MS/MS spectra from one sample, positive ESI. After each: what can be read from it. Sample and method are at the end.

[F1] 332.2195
56.050 | 4 = C3H6N+; 70.065 | 18 = C4H8N+; 72.081 | 27 = C4H10N+; 74.060 | 12 = C3H8NO+; 84.044 | 8 = C4H6NO+; 84.081 | 15 = C5H10N+; 86.096 | 49 = C5H12N+; 101.071 | 18 = C4H9N2O+
102.055 | 3; 110.071 | 4 = C5H8N3+; 116.071 | 8 = C5H10NO2+; 120.081 | 12 = C8H10N+; 128.107 | 8 = C7H14NO+; 129.102 | 12 = C6H13N2O+; 130.065 | 5 = C9H8N+; 130.086 | 5 = C6H12NO2+
132.102 | 4; 136.076 | 6 = C8H10NO+; 150.058 | 6; 157.134 | 15 = C8H17N2O+; 159.091 | 4 = C10H11N2+; 173.129 | 100 = C8H17N2O2+; 174.132 | 10; 185.129 | 7 = C9H17N2O2+
187.144 | 23 = C9H19N2O2+; 188.071 | 6; 201.124 | 27 = C9H17N2O3+; 215.139 | 6 = C10H19N2O3+
-> Ion C15H30N3O5+, likely [M+H]+ of C15H29N3O5; structure open. Estimated probability 0.95. Retention time: 108 s.
Chance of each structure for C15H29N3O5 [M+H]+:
- 0.20 Thr-Val-Leu, CC(C)CC(NC(=O)C(NC(=O)C(N)C(C)O)C(C)C)C(=O)O
- 0.14 Thr-Val-Ile, CCC(C)C(NC(=O)C(NC(=O)C(N)C(C)O)C(C)C)C(=O)O
- 0.66 not listed

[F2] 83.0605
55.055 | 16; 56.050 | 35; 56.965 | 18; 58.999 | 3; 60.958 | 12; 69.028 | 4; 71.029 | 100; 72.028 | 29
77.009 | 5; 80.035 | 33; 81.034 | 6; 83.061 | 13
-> Best ion formula, uncertain: C4H7N2+. This spectrum alone may not be enough to confirm it. Much of the strong signal is not assigned to this ion. Retention time: 108 s.

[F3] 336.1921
70.065 | 9 = C4H8N+; 72.081 | 75 = C4H10N+; 73.084 | 3; 84.081 | 9 = C5H10N+; 86.097 | 21 = C5H12N+; 120.081 | 26 = C8H10N+; 123.044 | 3; 129.102 | 8 = C6H13N2O+
143.118 | 100 = C7H15N2O+; 144.122 | 9; 149.060 | 4 = C9H9O2+; 166.086 | 26 = C9H12NO2+; 171.113 | 38 = C8H15N2O2+; 172.117 | 4; 237.123 | 4
-> Tentatively Ala-Val-Phe, CC(N)C(=O)NC(C(=O)NC(Cc1ccccc1)C(=O)O)C(C)C or a related isomer (C17H25N3O4, [M+H]+). Estimated probability 0.53. Retention time: 129 s.
Chance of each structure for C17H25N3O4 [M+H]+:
- 0.25 Ala-Val-Phe, CC(N)C(=O)NC(C(=O)NC(Cc1ccccc1)C(=O)O)C(C)C
- 0.07 Val-Ala-Phe, CC(NC(=O)C(N)C(C)C)C(=O)NC(Cc1ccccc1)C(=O)O
- 0.68 not listed

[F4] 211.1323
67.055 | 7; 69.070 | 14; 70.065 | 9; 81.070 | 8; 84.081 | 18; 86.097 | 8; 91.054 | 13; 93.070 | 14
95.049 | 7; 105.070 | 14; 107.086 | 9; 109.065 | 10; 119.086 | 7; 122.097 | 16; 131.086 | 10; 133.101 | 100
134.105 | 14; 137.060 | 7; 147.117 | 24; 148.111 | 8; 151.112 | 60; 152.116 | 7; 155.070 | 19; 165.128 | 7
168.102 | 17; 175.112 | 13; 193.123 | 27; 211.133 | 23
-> Losses from the precursor: H2O to 193.123, C4H8 to 155.070, C2H4O2 to 151.112, CH2O2 + H2O to 147.117. Small ions: 147.117 C11H15+, 133.101 C10H13+, 119.086 C9H11+, 107.086 C8H11+, 105.070 C8H9+, 93.070 C7H9+, 91.054 C7H7+, 86.097 C5H12N+, 81.070 C6H9+, 69.070 C5H9+, 67.055 C5H7+. Formula: undetermined. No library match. Retention time: 130 s.

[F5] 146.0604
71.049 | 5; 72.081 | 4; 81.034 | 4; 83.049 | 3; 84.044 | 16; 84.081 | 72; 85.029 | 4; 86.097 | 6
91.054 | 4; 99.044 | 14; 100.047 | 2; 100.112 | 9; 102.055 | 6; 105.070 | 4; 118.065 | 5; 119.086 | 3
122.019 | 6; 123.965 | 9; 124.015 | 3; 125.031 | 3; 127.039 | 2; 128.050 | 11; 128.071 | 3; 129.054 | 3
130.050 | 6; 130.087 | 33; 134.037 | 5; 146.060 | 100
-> Best ion formula, uncertain: C9H8NO+. Retention time: 132 s.

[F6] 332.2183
60.045 | 6 = C2H6NO+; 70.065 | 7 = C4H8N+; 72.081 | 8 = C4H10N+; 84.081 | 8 = C5H10N+; 86.096 | 48 = C5H12N+; 87.055 | 8 = C3H7N2O+; 116.071 | 22 = C5H10NO2+; 120.081 | 16 = C8H10N+
123.044 | 8 = C7H7O2+; 128.107 | 7 = C7H14NO+; 132.102 | 6 = C6H14NO2+; 149.060 | 3; 173.129 | 100 = C8H17N2O2+; 174.132 | 10; 191.118 | 7; 201.124 | 21 = C9H17N2O3+
-> Tentatively Ser-Ile-Leu, CCC(C)C(NC(=O)C(N)CO)C(=O)NC(CC(C)C)C(=O)O or a related isomer (C15H29N3O5, [M+H]+). Likely class: Carboxylic acids and derivatives. Estimated probability 0.51. Retention time: 134 s.

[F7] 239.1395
67.055 | 4 = C5H7+; 69.070 | 7 = C5H9+; 70.065 | 14 = C4H8N+; 72.081 | 12 = C4H10N+; 81.071 | 5 = C6H9+; 84.081 | 26 = C5H10N+; 86.096 | 30 = C5H12N+; 95.086 | 4 = C7H11+
105.071 | 4 = C8H9+; 110.071 | 12; 116.072 | 5; 120.081 | 15 = C8H10N+; 126.055 | 32 = C6H8NO2+; 135.082 | 4; 144.083 | 5; 163.077 | 4
175.126 | 4; 193.109 | 4; 193.134 | 58 = C11H17N2O+; 194.085 | 5; 194.118 | 6 = C11H16NO2+; 194.137 | 7; 195.116 | 5; 221.133 | 9
222.080 | 4; 223.091 | 10; 235.123 | 4; 239.139 | 100 = C12H19N2O3+ (precursor)
-> Ion C12H19N2O3+, likely [M+H]+ of C12H18N2O3; structure open. Estimated probability 0.72. Retention time: 137 s.

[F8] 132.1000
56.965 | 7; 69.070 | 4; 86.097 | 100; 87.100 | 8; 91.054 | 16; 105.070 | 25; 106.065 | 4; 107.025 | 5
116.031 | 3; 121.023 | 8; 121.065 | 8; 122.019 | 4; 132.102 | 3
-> Small ions: 86.097 C5H12N+. Formula: undetermined. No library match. Retention time: 140 s.

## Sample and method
Organism: Mus musculus
Acquired on: Q Exactive
This injection: genotype: Ldlr knockout; treatment: intermittent hypoxia and hypercapnia; method: RPLC positive mode Q Exactive; medium: high-fat diet; health: obstructive sleep apnea model; material: feces; time: age 10 weeks
Study: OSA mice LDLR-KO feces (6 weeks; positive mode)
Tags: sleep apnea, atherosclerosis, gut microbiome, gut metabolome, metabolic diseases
